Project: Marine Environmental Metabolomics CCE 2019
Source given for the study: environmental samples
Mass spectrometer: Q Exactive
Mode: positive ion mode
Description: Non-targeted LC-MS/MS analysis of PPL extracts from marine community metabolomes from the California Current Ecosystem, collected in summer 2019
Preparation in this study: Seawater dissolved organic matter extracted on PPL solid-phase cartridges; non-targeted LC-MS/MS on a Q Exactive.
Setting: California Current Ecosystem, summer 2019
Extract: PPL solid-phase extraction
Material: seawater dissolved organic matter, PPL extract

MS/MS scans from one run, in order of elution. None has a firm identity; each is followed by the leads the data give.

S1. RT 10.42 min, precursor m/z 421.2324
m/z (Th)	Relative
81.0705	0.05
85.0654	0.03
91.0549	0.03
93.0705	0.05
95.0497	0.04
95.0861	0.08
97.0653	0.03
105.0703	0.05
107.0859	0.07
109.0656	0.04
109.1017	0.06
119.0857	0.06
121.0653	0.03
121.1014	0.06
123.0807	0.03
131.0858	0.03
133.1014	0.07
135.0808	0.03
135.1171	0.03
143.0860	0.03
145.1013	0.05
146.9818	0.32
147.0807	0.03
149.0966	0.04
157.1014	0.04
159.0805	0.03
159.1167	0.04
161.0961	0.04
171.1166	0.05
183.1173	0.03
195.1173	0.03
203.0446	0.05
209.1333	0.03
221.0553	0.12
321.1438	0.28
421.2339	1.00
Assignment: Fragment formulas: 321.1438 C12H27NaO6P+, 146.9818 C2H5NaO4P+. [M+Na]+ of C18H39O7P, probably Tri(butoxyethyl)phosphate, CCCCOCCOP(=O)(OCCOCCCC)OCCOCCCC.
Chance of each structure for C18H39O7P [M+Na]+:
  0.77 Tri(butoxyethyl)phosphate, CCCCOCCOP(=O)(OCCOCCCC)OCCOCCCC
  0.05 tris[2-(2-methylpropoxy)ethyl] phosphate, CC(C)COCCOP(=O)(OCCOCC(C)C)OCCOCC(C)C
  0.18 something else

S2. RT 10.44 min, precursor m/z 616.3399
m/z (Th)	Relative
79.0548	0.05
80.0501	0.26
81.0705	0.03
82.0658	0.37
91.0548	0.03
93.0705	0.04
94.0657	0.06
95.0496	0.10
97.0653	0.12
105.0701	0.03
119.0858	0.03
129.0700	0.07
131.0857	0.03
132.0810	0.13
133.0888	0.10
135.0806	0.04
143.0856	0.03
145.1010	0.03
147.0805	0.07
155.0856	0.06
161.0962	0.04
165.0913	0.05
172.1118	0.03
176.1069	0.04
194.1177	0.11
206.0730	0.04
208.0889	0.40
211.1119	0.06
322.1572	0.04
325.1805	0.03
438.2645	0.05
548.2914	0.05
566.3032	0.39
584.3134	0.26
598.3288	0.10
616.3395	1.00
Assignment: Fragments with one fitting formula: 155.0856 C12H11+, 147.0805 C10H11O+, 132.0810 C9H10N+, 129.0700 C10H9+, 97.0653 C6H9O+, 95.0496 C6H7O+, 82.0658 C5H8N+, 80.0501 C5H6N+.

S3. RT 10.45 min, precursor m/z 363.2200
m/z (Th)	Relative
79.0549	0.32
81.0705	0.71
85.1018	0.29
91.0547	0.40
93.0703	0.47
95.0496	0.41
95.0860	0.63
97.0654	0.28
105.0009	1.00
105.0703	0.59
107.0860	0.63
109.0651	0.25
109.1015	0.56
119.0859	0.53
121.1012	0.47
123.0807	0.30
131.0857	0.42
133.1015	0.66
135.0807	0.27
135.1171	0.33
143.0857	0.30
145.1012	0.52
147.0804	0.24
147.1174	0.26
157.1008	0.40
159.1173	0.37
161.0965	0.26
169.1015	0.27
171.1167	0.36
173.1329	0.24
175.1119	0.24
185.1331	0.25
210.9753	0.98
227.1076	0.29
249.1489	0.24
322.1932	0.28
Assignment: Ion formula probably C18H35O5S+. This spectrum alone may not be enough to confirm it.

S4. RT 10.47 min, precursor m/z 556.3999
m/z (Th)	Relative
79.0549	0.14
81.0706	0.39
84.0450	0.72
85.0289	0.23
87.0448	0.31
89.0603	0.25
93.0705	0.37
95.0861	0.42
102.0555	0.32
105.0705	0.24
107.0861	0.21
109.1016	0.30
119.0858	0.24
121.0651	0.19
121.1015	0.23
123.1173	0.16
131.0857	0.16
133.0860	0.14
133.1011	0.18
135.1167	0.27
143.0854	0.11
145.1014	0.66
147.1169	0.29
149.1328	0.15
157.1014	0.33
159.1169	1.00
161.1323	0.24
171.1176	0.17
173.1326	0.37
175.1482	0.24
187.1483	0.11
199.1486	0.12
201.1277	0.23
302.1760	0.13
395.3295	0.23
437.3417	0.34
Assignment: C34H54NO5+; most likely C34H53NO5 as [M+H]+. No structure assigned.

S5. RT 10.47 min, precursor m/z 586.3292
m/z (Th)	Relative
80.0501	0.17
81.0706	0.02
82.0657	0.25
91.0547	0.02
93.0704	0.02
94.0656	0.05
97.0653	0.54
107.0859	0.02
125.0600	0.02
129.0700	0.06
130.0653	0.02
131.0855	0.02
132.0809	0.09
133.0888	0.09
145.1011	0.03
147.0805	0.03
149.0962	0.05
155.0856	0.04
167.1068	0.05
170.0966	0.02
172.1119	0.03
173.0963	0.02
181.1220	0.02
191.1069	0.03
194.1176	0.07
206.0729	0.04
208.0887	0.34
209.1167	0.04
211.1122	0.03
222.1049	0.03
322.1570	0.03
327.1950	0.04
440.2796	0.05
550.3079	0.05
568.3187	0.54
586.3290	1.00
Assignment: Fragments with one fitting formula: 155.0856 C12H11+, 149.0962 C10H13O+, 132.0809 C9H10N+, 129.0700 C10H9+, 97.0653 C6H9O+, 94.0656 C6H8N+, 82.0657 C5H8N+, 80.0501 C5H6N+. Ranked ion formulas (unconfirmed): C35H44N3O5+ 0.09.

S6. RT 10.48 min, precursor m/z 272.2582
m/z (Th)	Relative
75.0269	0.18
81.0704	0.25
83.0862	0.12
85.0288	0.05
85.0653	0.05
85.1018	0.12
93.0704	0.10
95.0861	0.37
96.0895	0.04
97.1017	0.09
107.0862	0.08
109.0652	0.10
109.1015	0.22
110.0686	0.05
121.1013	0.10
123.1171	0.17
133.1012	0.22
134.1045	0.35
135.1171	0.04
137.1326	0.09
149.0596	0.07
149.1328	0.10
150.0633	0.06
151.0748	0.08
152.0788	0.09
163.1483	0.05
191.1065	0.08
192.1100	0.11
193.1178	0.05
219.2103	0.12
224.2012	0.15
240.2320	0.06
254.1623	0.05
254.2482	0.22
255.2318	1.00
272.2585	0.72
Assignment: Neutral losses: NH3 to 255.2318, H2O to 254.2482. [M+H]+ of C16H33NO2; probably Myristoyl Ethanolamide, CCCCCCCCCCCCCC(=O)NCCO or a near isomer.
Chance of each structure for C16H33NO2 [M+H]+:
  0.20 Myristoyl Ethanolamide, CCCCCCCCCCCCCC(=O)NCCO
  0.80 something else

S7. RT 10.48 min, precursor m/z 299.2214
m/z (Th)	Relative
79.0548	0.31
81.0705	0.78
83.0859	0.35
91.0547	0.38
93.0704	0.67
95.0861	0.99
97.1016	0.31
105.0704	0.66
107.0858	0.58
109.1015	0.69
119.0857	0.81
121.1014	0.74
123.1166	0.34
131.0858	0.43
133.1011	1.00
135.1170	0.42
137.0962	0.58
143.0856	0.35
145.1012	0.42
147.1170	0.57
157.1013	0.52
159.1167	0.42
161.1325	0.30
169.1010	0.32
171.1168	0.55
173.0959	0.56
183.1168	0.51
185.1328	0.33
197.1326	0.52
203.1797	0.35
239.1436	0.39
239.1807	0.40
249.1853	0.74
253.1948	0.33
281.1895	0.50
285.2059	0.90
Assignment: C17H31O4+; most likely C17H30O4 as [M+H]+. No structure assigned.

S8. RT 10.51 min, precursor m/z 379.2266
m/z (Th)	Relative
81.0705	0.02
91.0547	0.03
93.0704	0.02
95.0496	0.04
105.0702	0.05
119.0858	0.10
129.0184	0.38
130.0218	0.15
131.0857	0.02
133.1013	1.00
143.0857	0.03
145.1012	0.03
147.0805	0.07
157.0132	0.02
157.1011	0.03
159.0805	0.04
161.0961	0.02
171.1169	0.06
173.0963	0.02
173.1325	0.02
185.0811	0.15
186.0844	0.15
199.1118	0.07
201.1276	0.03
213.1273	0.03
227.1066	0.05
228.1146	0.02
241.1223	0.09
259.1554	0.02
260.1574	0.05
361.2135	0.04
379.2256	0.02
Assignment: Fragment formulas: 241.1223 C16H17O2+, 227.1066 C15H15O2+, 199.1118 C14H15O+, 171.1169 C13H15+, 147.0805 C10H11O+, 119.0858 C9H11+. Ion formula probably C25H31O3+.
